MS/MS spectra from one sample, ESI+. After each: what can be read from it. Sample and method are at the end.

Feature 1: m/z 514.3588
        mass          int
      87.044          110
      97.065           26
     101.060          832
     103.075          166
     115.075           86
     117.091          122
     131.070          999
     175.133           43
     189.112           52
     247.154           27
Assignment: Likely formula C24H48O10 ([M+NH4]+, ion C24H52NO10+). (p = 0.78). Elutes at 7.8 min.
Peak formulas, by exact mass: 189.112: C9H17O4+; 175.133: C9H19O3+; 131.070: C6H11O3+; 117.091: C6H13O2+; 115.075: C6H11O2+; 103.075: C5H11O2+; 101.060: C5H9O2+; 87.044: C4H7O2+

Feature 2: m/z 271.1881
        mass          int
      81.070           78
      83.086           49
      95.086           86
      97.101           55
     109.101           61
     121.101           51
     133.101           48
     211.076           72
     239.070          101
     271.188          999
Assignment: Likely formula C13H28O4 ([M+Na]+, ion C13H28NaO4+). Likely class: Organooxygen compounds. Another ion of the same compound would help confirm this. (p = 0.84). Elutes at 7.9 min.
Peak formulas, by exact mass: 271.188: C13H28NaO4+ precursor; 133.101: C10H13+; 109.101: C8H13+; 97.101: C7H13+; 95.086: C7H11+; 83.086: C6H11+; 81.070: C6H9+

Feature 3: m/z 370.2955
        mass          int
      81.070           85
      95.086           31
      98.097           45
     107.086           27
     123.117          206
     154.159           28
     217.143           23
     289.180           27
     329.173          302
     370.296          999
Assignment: Ion formula probably C21H40NO4+. (p = 0.59). Elutes at 7.9 min.
Peak formulas, by exact mass: 370.296: C21H40NO4+ precursor; 217.143: C11H21O4+; 154.159: C10H20N+; 123.117: C9H15+; 107.086: C8H11+; 98.097: C6H12N+; 95.086: C7H11+; 81.070: C6H9+

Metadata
Source given for the study: environmental samples
MS platform: Q Exactive
Material: aerosol filter extract
Dataset: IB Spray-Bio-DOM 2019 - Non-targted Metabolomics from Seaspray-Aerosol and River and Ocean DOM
